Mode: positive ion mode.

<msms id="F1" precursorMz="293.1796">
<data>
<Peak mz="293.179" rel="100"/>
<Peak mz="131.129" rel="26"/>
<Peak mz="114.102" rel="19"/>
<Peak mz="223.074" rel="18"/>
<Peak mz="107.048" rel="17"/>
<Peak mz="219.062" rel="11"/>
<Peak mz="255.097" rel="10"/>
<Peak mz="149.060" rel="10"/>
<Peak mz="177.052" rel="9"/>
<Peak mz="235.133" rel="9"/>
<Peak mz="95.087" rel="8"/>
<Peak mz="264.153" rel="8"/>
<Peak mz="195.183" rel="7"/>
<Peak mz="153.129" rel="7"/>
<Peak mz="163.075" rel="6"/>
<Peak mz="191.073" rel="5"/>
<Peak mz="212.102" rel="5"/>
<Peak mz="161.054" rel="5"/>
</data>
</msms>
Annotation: Small ions: 131.129 C5H15N4+. It comes off at 3.2 min.

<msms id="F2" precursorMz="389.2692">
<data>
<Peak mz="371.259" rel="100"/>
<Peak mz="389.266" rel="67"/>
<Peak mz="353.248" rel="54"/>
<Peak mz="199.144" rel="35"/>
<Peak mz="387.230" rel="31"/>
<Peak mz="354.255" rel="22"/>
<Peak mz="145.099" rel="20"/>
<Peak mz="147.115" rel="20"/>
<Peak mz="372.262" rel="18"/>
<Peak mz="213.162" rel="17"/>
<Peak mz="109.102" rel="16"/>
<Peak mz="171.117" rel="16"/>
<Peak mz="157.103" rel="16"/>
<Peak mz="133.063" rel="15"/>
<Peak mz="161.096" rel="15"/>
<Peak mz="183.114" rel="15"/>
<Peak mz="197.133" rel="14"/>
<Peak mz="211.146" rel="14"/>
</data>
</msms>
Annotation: Losses from the precursor: H2O to 371.259, 2 H2O to 353.248. Small ions: 171.117 C13H15+, 109.102 C8H13+. It comes off at 3.1 min.

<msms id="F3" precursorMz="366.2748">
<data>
<Peak mz="138.115" rel="100"/>
<Peak mz="137.107" rel="54" annotation="C8H13N2+"/>
<Peak mz="227.131" rel="11"/>
<Peak mz="139.119" rel="11"/>
<Peak mz="122.098" rel="8"/>
<Peak mz="356.191" rel="7"/>
<Peak mz="364.197" rel="6"/>
<Peak mz="217.121" rel="6"/>
<Peak mz="173.115" rel="5"/>
<Peak mz="337.185" rel="4"/>
<Peak mz="149.095" rel="4" annotation="C10H13O+"/>
<Peak mz="293.180" rel="4"/>
<Peak mz="309.126" rel="4"/>
</data>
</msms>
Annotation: Ion formula probably C20H36N3O3+. Confidence 0.57. It comes off at 3.0 min.

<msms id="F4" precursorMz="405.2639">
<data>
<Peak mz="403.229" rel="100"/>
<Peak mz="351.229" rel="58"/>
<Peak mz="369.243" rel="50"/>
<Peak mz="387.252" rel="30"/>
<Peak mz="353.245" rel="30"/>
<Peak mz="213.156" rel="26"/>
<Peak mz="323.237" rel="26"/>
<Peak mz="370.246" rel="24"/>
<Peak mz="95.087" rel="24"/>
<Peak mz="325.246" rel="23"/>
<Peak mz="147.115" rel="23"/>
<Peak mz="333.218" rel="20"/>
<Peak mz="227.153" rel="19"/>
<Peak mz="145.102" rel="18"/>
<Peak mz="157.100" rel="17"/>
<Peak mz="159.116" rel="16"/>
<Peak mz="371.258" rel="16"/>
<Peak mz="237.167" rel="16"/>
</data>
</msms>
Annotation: Ion C24H37O5+, likely [M+H]+ of C24H36O5; structure open. It comes off at 3.1 min.

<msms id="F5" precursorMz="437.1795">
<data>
<Peak mz="437.177" rel="100" annotation="C20H30NaO9+ precursor"/>
<Peak mz="377.158" rel="60" annotation="C18H26NaO7+"/>
<Peak mz="235.133" rel="27" annotation="C14H19O3+"/>
<Peak mz="138.116" rel="24"/>
<Peak mz="137.108" rel="18"/>
<Peak mz="317.138" rel="9" annotation="C18H21O5+"/>
<Peak mz="435.276" rel="7"/>
<Peak mz="236.135" rel="7"/>
<Peak mz="378.160" rel="7"/>
<Peak mz="139.121" rel="6"/>
<Peak mz="129.070" rel="6" annotation="C10H9+"/>
<Peak mz="379.171" rel="6"/>
<Peak mz="119.088" rel="5"/>
<Peak mz="133.101" rel="5" annotation="C10H13+"/>
<Peak mz="117.074" rel="4"/>
<Peak mz="95.085" rel="4" annotation="C7H11+"/>
<Peak mz="176.114" rel="4"/>
<Peak mz="131.083" rel="4"/>
</data>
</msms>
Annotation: Ion C20H30NaO9+, likely [M+Na]+ of C20H30O9; structure open. Likely class: Carboxylic acids and derivatives. A better scan would help confirm this. Confidence 0.88. It comes off at 3.1 min.
Structure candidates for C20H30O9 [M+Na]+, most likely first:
- C=C(CCOC(C)=O)CC1CC(OC(C)=O)C(OC(C)=O)C(CCOC(C)=O)O1: 0.09
- CC(=O)OC(C)CC(CC(CC1CC2CC(CC(=O)O2)O1)OC(C)=O)OC(C)=O (in silico): 0.07
- CC(=O)OC(C)CC(CC(CC1CC(OC(C)=O)C=CO1)OC(C)=O)OC(C)=O (in silico): 0.04
- C=CC(CC(COC(C)=O)OC(C)=O)OC(C=C)CC(COC(C)=O)OC(C)=O: 0.03
- not listed: 0.77

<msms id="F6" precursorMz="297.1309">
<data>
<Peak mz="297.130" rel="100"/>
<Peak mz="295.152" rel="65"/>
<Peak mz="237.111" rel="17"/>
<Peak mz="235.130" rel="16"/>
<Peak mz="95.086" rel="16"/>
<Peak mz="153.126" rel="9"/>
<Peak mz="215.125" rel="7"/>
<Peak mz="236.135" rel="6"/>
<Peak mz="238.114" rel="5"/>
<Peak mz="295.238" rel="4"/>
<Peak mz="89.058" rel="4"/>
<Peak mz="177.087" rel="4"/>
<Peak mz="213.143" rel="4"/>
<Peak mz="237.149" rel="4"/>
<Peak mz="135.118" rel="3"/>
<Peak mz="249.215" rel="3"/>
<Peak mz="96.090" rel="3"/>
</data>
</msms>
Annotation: Ion formula C13H22NaO6+; adduct and structure open. A better scan would help confirm this. It comes off at 3.2 min.

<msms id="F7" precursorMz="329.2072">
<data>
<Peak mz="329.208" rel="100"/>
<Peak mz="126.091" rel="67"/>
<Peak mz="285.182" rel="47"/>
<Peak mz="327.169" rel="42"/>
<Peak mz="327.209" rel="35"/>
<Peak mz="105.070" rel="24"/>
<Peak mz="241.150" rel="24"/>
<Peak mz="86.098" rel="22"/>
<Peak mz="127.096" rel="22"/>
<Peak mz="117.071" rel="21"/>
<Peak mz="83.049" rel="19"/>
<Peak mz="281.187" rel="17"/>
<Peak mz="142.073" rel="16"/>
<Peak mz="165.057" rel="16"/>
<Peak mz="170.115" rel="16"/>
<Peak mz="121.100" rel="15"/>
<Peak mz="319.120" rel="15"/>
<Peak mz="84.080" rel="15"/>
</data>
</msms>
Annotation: Small ions: 126.091 C7H12NO+, 105.070 C8H9+, 84.080 C5H10N+, 83.049 C5H7O+. Often a marker: 84.080 (lysine or pipecolate immonium); isomers are possible. It comes off at 3.1 min.

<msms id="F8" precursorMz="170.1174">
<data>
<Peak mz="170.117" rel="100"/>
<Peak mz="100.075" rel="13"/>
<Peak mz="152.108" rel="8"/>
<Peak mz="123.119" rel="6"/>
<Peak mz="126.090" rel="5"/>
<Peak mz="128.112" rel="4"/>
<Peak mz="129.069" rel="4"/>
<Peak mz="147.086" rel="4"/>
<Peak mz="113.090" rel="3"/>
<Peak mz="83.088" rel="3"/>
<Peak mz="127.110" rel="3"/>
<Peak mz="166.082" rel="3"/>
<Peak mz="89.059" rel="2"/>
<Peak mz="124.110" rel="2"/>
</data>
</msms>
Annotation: Ion formula C9H16NO2+; adduct and structure open. It comes off at 3.2 min.

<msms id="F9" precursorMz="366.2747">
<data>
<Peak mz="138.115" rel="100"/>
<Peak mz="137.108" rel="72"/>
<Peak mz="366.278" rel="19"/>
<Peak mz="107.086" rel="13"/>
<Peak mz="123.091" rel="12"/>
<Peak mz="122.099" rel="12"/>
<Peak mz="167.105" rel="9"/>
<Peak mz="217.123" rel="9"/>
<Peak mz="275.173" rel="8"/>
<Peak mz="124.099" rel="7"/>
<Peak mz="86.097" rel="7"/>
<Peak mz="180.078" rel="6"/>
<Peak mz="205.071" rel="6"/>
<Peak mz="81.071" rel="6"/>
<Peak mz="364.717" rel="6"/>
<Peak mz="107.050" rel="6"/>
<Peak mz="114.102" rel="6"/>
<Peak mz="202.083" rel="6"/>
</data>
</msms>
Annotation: Small ions: 137.108 C8H13N2+, 114.102 C5H12N3+, 107.086 C8H11+, 86.097 C5H12N+. Candidate ion formulas, none certain: C20H36N3O3+ (56% of fragment height). It comes off at 3.0 min.

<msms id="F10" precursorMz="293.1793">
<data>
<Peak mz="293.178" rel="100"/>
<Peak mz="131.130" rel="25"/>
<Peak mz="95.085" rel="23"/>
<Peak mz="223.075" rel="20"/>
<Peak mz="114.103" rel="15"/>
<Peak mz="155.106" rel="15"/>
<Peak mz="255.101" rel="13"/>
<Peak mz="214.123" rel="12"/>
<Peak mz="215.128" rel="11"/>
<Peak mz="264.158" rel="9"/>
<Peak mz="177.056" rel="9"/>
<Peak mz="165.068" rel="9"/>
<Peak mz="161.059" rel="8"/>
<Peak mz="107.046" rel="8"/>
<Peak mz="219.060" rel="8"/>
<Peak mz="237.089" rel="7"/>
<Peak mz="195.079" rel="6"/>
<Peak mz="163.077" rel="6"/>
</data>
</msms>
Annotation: Small ions: 131.130 C5H15N4+, 95.085 C7H11+. It comes off at 3.2 min.

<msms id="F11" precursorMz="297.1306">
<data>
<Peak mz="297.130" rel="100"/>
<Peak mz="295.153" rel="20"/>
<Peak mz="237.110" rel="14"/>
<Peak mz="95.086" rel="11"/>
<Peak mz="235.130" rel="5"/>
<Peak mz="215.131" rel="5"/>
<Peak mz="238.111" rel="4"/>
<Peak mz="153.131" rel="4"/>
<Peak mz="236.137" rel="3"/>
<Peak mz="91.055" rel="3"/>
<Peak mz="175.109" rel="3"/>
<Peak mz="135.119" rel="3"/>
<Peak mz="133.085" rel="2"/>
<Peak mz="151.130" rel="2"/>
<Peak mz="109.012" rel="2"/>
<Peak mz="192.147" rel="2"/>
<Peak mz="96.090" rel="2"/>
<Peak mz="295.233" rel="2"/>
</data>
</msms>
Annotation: Ion formula C13H22NaO6+; adduct and structure open. A better scan would help confirm this. It comes off at 3.2 min.

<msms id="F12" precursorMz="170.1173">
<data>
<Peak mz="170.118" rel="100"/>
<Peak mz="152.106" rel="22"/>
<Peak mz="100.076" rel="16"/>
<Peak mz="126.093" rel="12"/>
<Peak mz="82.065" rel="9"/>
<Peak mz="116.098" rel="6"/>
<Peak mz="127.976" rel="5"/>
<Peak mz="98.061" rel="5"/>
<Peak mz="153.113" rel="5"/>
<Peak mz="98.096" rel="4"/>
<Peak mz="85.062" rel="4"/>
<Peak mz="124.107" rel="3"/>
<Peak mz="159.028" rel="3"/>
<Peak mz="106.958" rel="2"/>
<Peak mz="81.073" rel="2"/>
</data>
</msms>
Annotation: Ion C9H16NO2+, likely [M+H]+ of C9H15NO2; structure open. It comes off at 3.1 min.

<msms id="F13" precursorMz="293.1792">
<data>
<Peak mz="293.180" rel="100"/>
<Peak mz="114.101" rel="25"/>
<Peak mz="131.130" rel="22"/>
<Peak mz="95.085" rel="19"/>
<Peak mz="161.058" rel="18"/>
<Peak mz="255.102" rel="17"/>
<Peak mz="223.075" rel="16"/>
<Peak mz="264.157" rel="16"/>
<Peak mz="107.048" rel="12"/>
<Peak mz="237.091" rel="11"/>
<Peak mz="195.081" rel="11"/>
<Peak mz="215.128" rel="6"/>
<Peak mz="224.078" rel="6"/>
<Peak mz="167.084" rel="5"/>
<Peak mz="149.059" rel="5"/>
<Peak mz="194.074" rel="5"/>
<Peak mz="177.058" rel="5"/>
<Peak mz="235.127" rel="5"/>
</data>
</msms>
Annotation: Small ions: 131.130 C5H15N4+, 95.085 C7H11+. It comes off at 3.2 min.

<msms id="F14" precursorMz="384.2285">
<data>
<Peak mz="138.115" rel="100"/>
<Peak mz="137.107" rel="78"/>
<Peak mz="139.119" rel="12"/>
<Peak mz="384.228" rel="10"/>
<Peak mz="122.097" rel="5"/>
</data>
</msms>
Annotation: Candidate ion formulas, none certain: C22H30N3O3+ (63% of fragment height). If right, neutral C22H29N3O3, [M+H]+. If C22H30N3O3+: fragment formulas: 137.107 C8H13N2+, 122.097 C8H12N+. It comes off at 3.0 min.

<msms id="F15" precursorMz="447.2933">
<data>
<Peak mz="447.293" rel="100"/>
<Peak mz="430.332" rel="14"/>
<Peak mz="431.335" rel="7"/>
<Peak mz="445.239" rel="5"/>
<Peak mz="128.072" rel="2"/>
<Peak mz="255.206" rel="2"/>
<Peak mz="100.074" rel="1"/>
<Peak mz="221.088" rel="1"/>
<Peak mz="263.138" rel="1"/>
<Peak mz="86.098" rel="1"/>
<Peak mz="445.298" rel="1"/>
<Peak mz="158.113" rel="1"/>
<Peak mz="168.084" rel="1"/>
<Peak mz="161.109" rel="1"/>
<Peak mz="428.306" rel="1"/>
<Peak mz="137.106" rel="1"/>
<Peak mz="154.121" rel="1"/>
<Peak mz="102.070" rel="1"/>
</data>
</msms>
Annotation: Ion formula probably C21H44NaO8+. Another ion of the same compound would help confirm this. It comes off at 3.0 min.

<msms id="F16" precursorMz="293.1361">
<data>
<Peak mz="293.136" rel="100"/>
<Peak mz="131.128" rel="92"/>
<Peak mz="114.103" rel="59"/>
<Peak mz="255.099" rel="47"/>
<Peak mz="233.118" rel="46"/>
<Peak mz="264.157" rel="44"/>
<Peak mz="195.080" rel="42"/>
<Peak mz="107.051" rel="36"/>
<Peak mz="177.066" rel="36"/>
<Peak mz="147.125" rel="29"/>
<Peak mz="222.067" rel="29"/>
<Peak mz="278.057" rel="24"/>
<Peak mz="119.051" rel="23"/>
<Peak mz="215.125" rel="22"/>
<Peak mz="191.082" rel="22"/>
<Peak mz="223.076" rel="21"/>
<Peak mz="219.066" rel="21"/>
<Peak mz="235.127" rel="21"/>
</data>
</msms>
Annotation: Ion formula probably C14H22NaO5+. A better scan would help confirm this. It comes off at 3.1 min.

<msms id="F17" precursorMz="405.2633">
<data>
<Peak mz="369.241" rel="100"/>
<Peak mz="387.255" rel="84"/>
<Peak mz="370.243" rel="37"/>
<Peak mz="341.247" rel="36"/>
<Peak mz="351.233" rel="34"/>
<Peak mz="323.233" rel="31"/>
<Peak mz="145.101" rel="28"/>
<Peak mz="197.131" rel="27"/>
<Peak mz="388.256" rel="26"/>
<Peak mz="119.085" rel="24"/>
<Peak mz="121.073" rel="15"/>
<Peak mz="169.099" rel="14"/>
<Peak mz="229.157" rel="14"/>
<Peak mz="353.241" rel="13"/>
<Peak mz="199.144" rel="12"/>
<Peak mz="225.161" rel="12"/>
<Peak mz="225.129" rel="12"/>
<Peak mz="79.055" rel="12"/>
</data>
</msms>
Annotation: Ion formula C24H37O5+; adduct and structure open. A better scan would help confirm this. It comes off at 3.1 min.

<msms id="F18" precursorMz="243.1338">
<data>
<Peak mz="114.091" rel="100" annotation="C6H12NO+"/>
<Peak mz="243.135" rel="99" annotation="C11H19N2O4+ precursor"/>
<Peak mz="127.087" rel="13" annotation="C6H11N2O+"/>
<Peak mz="167.139" rel="11"/>
<Peak mz="155.154" rel="10" annotation="C9H19N2+"/>
<Peak mz="149.056" rel="10" annotation="C4H9N2O4+"/>
<Peak mz="154.131" rel="10"/>
<Peak mz="116.071" rel="10" annotation="C5H10NO2+"/>
<Peak mz="133.964" rel="10"/>
<Peak mz="185.090" rel="10"/>
<Peak mz="200.087" rel="9"/>
<Peak mz="81.072" rel="9"/>
<Peak mz="215.144" rel="9"/>
<Peak mz="85.077" rel="8" annotation="C4H9N2+"/>
<Peak mz="107.086" rel="8" annotation="C8H11+"/>
<Peak mz="115.097" rel="8"/>
<Peak mz="163.122" rel="8"/>
<Peak mz="96.080" rel="8" annotation="C6H10N+"/>
</data>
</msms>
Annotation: Ion formula probably C11H19N2O4+. Likely class: Carboxylic acids and derivatives. Confidence 0.59. It comes off at 3.1 min.

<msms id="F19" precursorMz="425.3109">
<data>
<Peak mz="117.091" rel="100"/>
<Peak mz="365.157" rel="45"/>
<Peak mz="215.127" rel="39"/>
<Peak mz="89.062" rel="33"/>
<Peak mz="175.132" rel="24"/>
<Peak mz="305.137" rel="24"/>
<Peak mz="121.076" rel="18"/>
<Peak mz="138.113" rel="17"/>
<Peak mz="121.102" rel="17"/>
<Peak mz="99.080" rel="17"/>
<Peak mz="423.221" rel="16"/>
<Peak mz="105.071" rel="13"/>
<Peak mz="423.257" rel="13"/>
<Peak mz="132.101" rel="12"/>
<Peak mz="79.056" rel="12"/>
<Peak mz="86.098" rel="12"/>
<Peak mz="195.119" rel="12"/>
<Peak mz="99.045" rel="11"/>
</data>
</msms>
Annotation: Small ions: 121.076 C7H9N2+. It comes off at 3.1 min.

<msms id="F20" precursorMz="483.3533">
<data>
<Peak mz="117.091" rel="100" annotation="C6H13O2+"/>
<Peak mz="481.259" rel="44"/>
<Peak mz="175.133" rel="40" annotation="C9H19O3+"/>
<Peak mz="199.132" rel="17"/>
<Peak mz="99.082" rel="13"/>
<Peak mz="101.095" rel="12"/>
<Peak mz="233.175" rel="8" annotation="C12H25O4+"/>
<Peak mz="140.108" rel="8"/>
<Peak mz="173.114" rel="7"/>
<Peak mz="105.069" rel="6" annotation="C8H9+"/>
<Peak mz="229.158" rel="6" annotation="C16H21O+"/>
<Peak mz="272.167" rel="6"/>
<Peak mz="293.173" rel="6"/>
<Peak mz="144.080" rel="6"/>
<Peak mz="233.087" rel="5"/>
<Peak mz="353.241" rel="5"/>
<Peak mz="423.268" rel="5"/>
<Peak mz="481.192" rel="5"/>
</data>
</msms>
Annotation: Likely PPG (8), CC(O)COC(C)COC(C)COC(C)COC(C)COC(C)COC(C)COC(C)CO (C24H50O9, [M+H]+). Likely class: Organooxygen compounds. Confidence 0.83. It comes off at 3.2 min.
Structure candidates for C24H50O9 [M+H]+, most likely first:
- PPG (8), CC(O)COC(C)COC(C)COC(C)COC(C)COC(C)COC(C)COC(C)CO: 0.83
- CC(O)COC(C)COC(C)COC(C)COCC(C)OCC(C)OCC(C)OCC(C)O: 0.03
- not listed: 0.14

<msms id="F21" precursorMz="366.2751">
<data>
<Peak mz="138.115" rel="100"/>
<Peak mz="137.108" rel="75" annotation="C8H13N2+"/>
<Peak mz="366.276" rel="28" annotation="C20H36N3O3+ precursor"/>
<Peak mz="122.096" rel="26" annotation="C8H12N+"/>
<Peak mz="199.132" rel="16" annotation="C11H19O3+"/>
<Peak mz="123.093" rel="13"/>
<Peak mz="139.121" rel="8"/>
<Peak mz="364.257" rel="7"/>
<Peak mz="205.168" rel="6"/>
<Peak mz="356.193" rel="5"/>
</data>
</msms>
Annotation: Ion formula probably C20H36N3O3+. Confidence 0.65. It comes off at 3.0 min.

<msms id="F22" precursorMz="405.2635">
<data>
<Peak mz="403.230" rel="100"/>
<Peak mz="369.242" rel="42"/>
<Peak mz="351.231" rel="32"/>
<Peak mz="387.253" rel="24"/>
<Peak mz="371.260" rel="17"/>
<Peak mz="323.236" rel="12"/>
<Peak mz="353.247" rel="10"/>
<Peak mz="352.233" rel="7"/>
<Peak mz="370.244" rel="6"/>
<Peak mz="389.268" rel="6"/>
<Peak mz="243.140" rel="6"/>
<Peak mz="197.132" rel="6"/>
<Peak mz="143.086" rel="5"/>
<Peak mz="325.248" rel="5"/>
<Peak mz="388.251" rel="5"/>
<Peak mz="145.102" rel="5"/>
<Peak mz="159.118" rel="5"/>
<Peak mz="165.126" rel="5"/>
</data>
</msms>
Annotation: Ion C24H37O5+, likely [M+H]+ of C24H36O5; structure open. It comes off at 3.1 min.

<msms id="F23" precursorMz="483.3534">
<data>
<Peak mz="481.262" rel="100"/>
<Peak mz="117.092" rel="92" annotation="C6H13O2+"/>
<Peak mz="175.134" rel="72" annotation="C9H19O3+"/>
<Peak mz="124.082" rel="22"/>
<Peak mz="89.060" rel="15" annotation="C4H9O2+"/>
<Peak mz="199.136" rel="15"/>
<Peak mz="133.097" rel="13"/>
<Peak mz="481.335" rel="12"/>
<Peak mz="109.104" rel="11"/>
<Peak mz="140.109" rel="11"/>
<Peak mz="218.078" rel="11"/>
<Peak mz="167.081" rel="10"/>
<Peak mz="301.187" rel="10"/>
<Peak mz="147.114" rel="9"/>
<Peak mz="132.116" rel="9"/>
<Peak mz="140.069" rel="8"/>
<Peak mz="229.099" rel="8"/>
<Peak mz="272.164" rel="8"/>
</data>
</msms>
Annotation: Ion formula probably C24H51O9+. Likely class: Organooxygen compounds. Confidence 0.75. It comes off at 3.2 min.

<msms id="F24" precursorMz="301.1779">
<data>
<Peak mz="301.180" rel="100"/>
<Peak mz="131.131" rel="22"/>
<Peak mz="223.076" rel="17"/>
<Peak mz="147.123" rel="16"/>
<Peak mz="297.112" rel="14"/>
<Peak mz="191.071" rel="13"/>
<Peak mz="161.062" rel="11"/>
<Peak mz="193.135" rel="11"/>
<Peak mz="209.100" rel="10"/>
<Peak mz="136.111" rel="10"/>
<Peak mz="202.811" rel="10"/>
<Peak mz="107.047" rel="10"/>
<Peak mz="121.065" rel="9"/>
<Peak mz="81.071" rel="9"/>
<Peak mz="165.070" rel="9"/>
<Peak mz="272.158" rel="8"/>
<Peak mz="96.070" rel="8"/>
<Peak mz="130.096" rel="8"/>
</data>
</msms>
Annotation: Small ions: 121.065 C8H9O+, 81.071 C6H9+. It comes off at 3.1 min.

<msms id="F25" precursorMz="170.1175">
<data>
<Peak mz="170.117" rel="100" annotation="C9H16NO2+ precursor"/>
<Peak mz="126.092" rel="18" annotation="C7H12NO+"/>
<Peak mz="152.107" rel="10" annotation="C9H14NO+"/>
<Peak mz="124.113" rel="9" annotation="C8H14N+"/>
<Peak mz="110.095" rel="5"/>
<Peak mz="82.063" rel="5"/>
<Peak mz="111.094" rel="4"/>
<Peak mz="109.104" rel="4"/>
<Peak mz="136.078" rel="4"/>
<Peak mz="81.070" rel="3" annotation="C6H9+"/>
<Peak mz="114.090" rel="3"/>
<Peak mz="149.036" rel="3"/>
<Peak mz="108.082" rel="3"/>
<Peak mz="138.089" rel="3"/>
<Peak mz="148.016" rel="3"/>
<Peak mz="100.080" rel="2"/>
</data>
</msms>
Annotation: Ion C9H16NO2+, likely [M+H]+ of C9H15NO2; structure open. Confidence 0.71. It comes off at 3.2 min.
Structure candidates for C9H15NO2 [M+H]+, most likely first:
- monascuslactam B, CC(C)C=C1NC(=O)CC1(C)O: 0.11
- 2-methyl-1-oxa-8-azaspiro[4.5]decan-4-one, CC1CC(=O)C2(CCNCC2)O1: 0.06
- not listed: 0.83

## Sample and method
Source: Homo sapiens
Acquired on: maXis
Run details: method: maXis QTOF LC-MS
Study: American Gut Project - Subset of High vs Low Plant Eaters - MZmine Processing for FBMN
